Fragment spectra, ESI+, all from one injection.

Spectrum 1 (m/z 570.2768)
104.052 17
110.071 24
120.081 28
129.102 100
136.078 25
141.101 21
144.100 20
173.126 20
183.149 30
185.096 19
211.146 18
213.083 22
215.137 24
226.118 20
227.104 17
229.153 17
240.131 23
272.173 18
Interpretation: Low-mass fragments fit 120.081 C8H10N+. Often a marker: 120.081 (phenylalanine immonium); isomers are possible. It comes off at 249 s.

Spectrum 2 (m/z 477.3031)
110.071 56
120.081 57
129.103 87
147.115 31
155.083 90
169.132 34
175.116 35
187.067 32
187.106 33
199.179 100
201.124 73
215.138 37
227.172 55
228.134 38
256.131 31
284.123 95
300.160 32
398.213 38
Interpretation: Low-mass fragments fit 120.081 C8H10N+. Often a marker: 120.081 (phenylalanine immonium); isomers are possible. It comes off at 263 s.

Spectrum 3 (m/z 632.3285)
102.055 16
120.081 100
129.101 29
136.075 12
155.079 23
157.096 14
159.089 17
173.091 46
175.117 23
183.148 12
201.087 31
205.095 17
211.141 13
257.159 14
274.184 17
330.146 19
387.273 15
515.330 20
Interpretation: Low-mass fragments fit 120.081 C8H10N+, 102.055 C4H8NO2+. Often a marker: 120.081 (phenylalanine immonium); isomers are possible. It comes off at 265 s.

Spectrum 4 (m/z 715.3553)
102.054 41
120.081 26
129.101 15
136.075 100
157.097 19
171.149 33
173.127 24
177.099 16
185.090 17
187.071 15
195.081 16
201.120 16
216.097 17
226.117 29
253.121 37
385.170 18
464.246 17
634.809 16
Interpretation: Low-mass fragments fit 120.081 C8H10N+, 102.054 C4H8NO2+. Often a marker: 120.081 (phenylalanine immonium); isomers are possible. It comes off at 262 s.

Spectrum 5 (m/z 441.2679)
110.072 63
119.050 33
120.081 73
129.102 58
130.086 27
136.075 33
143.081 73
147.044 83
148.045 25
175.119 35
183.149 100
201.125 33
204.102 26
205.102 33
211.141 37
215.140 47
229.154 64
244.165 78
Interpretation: Low-mass fragments fit 120.081 C8H10N+. Often a marker: 120.081 (phenylalanine immonium); isomers are possible. It comes off at 241 s.

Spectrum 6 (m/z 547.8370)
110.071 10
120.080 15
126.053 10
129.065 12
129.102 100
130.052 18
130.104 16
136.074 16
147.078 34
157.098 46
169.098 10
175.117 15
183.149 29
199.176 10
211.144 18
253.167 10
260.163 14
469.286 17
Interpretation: Low-mass fragments fit 129.065 C5H9N2O2+, 120.080 C8H10N+. Often a marker: 120.080 (phenylalanine immonium); isomers are possible. It comes off at 270 s.

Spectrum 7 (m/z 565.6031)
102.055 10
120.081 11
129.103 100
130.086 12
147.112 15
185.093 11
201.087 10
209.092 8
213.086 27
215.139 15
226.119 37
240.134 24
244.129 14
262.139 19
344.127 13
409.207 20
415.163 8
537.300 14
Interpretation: Low-mass fragments fit 147.112 C6H15N2O2+, 120.081 C8H10N+, 102.055 C4H8NO2+. It comes off at 236 s.

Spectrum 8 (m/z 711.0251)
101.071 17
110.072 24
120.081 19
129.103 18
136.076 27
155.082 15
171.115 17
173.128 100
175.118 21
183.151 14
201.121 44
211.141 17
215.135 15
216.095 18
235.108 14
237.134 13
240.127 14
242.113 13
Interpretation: Low-mass fragments fit 120.081 C8H10N+, 101.071 C4H9N2O+. Often a marker: 120.081 (phenylalanine immonium); isomers are possible. It comes off at 276 s.

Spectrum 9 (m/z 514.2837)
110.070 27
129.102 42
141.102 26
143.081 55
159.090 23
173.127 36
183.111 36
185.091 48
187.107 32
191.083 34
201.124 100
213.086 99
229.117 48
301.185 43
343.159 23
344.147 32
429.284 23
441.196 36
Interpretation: No confident match or formula. It comes off at 280 s.

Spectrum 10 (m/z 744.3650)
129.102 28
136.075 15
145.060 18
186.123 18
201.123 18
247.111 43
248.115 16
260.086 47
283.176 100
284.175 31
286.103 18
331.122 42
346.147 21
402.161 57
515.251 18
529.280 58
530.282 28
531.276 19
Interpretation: Low-mass fragments fit 145.060 C5H9N2O3+. It comes off at 266 s.

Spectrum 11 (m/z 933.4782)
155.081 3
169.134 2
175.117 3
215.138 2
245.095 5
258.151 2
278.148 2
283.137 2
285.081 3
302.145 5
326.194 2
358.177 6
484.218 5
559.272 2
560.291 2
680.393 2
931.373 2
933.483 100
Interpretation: Ion formula probably C46H65N10O11+. Another ion of the same compound would help confirm this. It comes off at 257 s.
Peak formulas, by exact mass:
- 933.483 C46H65N10O11+ (precursor)
- 215.138 C10H19N2O3+
- 169.134 C9H17N2O+
- 155.081 C7H11N2O2+

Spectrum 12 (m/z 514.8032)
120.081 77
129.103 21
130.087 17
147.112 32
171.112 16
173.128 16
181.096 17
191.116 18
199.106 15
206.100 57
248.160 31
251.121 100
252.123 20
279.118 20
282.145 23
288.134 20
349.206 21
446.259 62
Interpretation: Low-mass fragments fit 147.112 C6H15N2O2+, 120.081 C8H10N+. Often a marker: 120.081 (phenylalanine immonium); isomers are possible. It comes off at 237 s.

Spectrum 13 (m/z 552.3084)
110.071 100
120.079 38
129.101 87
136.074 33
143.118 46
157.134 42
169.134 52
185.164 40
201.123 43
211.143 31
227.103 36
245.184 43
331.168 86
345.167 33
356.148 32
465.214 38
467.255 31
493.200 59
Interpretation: Low-mass fragments fit 169.134 C9H17N2O+, 157.134 C8H17N2O+, 143.118 C7H15N2O+. It comes off at 248 s.

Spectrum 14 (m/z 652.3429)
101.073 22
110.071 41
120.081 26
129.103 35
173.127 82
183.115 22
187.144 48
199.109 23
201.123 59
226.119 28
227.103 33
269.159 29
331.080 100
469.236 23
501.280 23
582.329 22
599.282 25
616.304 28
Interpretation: Low-mass fragments fit 120.081 C8H10N+. Often a marker: 120.081 (phenylalanine immonium); isomers are possible. It comes off at 261 s.

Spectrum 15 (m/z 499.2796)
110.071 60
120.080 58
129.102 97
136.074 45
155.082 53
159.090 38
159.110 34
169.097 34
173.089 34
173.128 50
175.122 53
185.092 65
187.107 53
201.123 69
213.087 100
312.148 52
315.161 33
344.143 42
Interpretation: Low-mass fragments fit 120.080 C8H10N+. Often a marker: 120.080 (phenylalanine immonium); isomers are possible. It comes off at 272 s.

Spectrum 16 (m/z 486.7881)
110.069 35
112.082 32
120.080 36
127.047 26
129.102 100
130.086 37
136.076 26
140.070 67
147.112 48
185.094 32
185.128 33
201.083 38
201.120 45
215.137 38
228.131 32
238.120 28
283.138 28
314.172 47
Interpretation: Low-mass fragments fit 136.076 C8H10NO+, 120.080 C8H10N+. Often a marker: 136.076 (tyrosine immonium), 120.080 (phenylalanine immonium); isomers are possible. It comes off at 243 s.

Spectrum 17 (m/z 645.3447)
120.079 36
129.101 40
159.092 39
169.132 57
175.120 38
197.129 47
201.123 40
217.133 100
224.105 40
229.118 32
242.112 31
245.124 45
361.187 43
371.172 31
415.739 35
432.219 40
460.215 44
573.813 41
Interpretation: Unassigned. It comes off at 254 s.

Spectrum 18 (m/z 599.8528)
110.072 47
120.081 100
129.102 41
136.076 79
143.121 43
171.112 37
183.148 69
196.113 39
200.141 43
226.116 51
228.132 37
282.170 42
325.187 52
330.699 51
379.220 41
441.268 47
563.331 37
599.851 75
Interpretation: Low-mass fragments fit 120.081 C8H10N+. Often a marker: 120.081 (phenylalanine immonium); isomers are possible. It comes off at 243 s.

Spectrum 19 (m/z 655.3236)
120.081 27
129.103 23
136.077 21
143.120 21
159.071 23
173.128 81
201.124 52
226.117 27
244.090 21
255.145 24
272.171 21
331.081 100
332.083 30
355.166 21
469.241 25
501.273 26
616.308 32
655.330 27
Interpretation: Low-mass fragments fit 136.077 C8H10NO+, 120.081 C8H10N+. Often a marker: 136.077 (tyrosine immonium), 120.081 (phenylalanine immonium); isomers are possible. It comes off at 263 s.

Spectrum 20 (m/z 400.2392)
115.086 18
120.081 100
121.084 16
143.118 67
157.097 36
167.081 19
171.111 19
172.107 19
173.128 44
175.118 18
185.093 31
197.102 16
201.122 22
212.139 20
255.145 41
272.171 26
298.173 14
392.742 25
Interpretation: Low-mass fragments fit 120.081 C8H10N+, 115.086 C5H11N2O+. Often a marker: 120.081 (phenylalanine immonium); isomers are possible. It comes off at 239 s.

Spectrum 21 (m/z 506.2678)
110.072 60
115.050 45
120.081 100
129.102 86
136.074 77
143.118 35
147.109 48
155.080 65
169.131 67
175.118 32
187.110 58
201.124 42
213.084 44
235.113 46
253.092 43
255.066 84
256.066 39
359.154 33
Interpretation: Low-mass fragments fit 120.081 C8H10N+, 115.050 C4H7N2O2+. Often a marker: 120.081 (phenylalanine immonium); isomers are possible. It comes off at 232 s.

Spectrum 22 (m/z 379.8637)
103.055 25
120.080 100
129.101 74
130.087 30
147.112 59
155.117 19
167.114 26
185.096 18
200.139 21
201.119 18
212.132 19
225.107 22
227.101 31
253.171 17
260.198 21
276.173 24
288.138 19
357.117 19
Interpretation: Low-mass fragments fit 130.087 C6H12NO2+, 120.080 C8H10N+, 103.055 C8H7+. Often a marker: 120.080 (phenylalanine immonium); isomers are possible. It comes off at 248 s.

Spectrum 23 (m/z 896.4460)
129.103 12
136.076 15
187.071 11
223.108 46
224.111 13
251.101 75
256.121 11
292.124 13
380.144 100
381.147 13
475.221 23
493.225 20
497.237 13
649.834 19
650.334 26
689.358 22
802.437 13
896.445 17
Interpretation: Low-mass fragments fit 136.076 C8H10NO+. It comes off at 277 s.

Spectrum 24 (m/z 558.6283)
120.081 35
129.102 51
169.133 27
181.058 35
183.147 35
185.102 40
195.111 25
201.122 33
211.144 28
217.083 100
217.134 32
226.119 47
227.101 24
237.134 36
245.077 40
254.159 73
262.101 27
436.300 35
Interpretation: Low-mass fragments fit 120.081 C8H10N+. Often a marker: 120.081 (phenylalanine immonium); isomers are possible. It comes off at 234 s.

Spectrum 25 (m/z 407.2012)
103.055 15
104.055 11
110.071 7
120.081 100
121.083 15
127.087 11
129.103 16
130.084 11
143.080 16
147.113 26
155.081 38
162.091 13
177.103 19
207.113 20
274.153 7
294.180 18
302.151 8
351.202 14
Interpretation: Low-mass fragments fit 127.087 C6H11N2O+, 120.081 C8H10N+, 103.055 C8H7+. Often a marker: 120.081 (phenylalanine immonium); isomers are possible. It comes off at 254 s.

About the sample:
Sample origin: Mus musculus
Acquired on: maXis
Preparation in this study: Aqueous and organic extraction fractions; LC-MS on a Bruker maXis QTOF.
Sample: extract: aqueous
Study: Mouse dataset
